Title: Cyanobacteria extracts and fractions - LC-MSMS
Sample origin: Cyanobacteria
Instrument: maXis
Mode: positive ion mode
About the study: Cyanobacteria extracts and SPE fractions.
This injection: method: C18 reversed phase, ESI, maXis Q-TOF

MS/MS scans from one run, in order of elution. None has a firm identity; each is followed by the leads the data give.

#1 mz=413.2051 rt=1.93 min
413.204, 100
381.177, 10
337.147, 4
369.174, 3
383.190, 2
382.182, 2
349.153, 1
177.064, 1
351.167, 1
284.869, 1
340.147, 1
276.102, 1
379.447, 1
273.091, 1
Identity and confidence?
Precursor loses CH2O to 383.190, CH4O to 381.177. No formula scored well. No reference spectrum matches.

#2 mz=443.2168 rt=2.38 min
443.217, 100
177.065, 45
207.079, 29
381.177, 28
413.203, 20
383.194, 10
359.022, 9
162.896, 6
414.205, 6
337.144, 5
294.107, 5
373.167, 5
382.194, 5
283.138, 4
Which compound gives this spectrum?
Precursor loses CH2O to 413.203, C2H4O2 to 383.194. No formula scored well. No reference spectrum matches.

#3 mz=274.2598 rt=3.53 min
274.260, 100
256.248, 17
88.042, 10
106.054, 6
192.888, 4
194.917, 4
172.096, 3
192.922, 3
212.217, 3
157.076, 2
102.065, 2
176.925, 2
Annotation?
Precursor loses H2O to 256.248. Small ions: 102.065 C3H8N3O+. No formula scored well. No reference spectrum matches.

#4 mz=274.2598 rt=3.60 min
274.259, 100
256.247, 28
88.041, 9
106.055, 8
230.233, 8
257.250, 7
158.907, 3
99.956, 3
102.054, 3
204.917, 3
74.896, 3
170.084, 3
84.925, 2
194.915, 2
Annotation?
Precursor loses H2O to 256.247. No formula scored well. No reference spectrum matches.

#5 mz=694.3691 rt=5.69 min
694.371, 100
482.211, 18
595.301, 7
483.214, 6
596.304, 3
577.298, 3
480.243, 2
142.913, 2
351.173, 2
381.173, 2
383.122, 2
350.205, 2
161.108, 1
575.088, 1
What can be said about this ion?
[M+Na]+ of C36H53N3O9, probably palmyramide A, CCCC1OC(=O)C(C(C)C)N=C(O)C(C(C)C)N(C)C(=O)C2CCCN2C(=O)C(Cc2ccccc2)OC(=O)C(C)OC(=O)C1(C)C.
Assigned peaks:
m/z 161.108 C10H13N2+
m/z 694.371 C36H53N3NaO9+ precursor
Candidates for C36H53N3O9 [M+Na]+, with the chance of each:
palmyramide A, CCCC1OC(=O)C(C(C)C)N=C(O)C(C(C)C)N(C)C(=O)C2CCCN2C(=O)C(Cc2ccccc2)OC(=O)C(C)OC(=O)C1(C)C, p=71%
none of these, p=29%

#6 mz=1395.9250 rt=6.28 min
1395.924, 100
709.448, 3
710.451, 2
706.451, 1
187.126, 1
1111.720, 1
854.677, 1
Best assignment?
Ion formula C74H132NaO22+; adduct and structure open. Another ion of the same compound would help confirm this.

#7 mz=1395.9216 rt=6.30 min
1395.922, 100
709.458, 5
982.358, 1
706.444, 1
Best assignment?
Ion formula C74H132NaO22+; adduct and structure open. Another ion of the same compound would help confirm this.

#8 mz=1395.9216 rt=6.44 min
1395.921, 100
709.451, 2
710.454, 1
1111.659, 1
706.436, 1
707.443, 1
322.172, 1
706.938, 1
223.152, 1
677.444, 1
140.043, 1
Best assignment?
Ion formula C74H132NaO22+; adduct and structure open. Another ion of the same compound would help confirm this.

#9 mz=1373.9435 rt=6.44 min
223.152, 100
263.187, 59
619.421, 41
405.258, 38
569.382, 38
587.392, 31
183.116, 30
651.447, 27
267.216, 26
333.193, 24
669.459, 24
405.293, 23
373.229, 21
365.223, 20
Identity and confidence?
[M+H]+ of C74H132O22, probably Symplocolide A, COC1CC(O)CC(=O)OC(C(C)C(O)C(C)CCC2CC(OC)CC(C)O2)C(C)C(O)CC(O)C(C)C(OC)CC2CC=CC(CC(OC)CC(O)CC(=O)OC(C(C)C(O)C(C)CCC3CC(OC)CC(C)O3)C(C)C(O)CC(O)C(C)C(OC)CC3CC=CC(C1)O3)O2. Some main peaks are unassigned, so the spectrum may be mixed.

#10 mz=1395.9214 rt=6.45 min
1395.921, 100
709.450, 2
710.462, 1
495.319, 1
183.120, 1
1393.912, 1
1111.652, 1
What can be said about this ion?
Ion formula C74H132NaO22+; adduct and structure open. Another ion of the same compound would help confirm this.

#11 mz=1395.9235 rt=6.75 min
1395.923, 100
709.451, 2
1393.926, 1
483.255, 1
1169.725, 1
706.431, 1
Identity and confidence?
Ion formula C74H132NaO22+; adduct and structure open. Another ion of the same compound would help confirm this.

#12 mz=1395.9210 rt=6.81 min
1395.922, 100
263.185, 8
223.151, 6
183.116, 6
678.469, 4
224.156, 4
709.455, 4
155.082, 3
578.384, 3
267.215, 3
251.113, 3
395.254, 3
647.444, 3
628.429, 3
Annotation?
Ion formula C74H132NaO22+; adduct and structure open. Another ion of the same compound would help confirm this.

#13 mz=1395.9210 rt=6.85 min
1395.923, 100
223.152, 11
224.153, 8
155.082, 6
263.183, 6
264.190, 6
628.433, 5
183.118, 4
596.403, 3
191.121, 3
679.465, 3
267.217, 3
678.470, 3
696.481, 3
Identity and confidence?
Ion formula C74H132NaO22+; adduct and structure open. Another ion of the same compound would help confirm this.

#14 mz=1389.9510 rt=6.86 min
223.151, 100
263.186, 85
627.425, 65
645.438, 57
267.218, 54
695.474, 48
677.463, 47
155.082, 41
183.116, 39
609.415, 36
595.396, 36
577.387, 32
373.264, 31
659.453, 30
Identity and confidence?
Ion formula C78H133O20+; adduct and structure open. Some main peaks are unassigned, so the spectrum may be mixed.

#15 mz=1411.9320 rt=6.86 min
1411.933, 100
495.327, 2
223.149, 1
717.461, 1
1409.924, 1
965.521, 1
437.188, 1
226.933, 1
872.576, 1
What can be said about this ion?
Tentative composition C78H132NaO20+. A better scan would help confirm this.
Assigned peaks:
m/z 223.149 C17H19+
m/z 1411.933 C78H132NaO20+ precursor
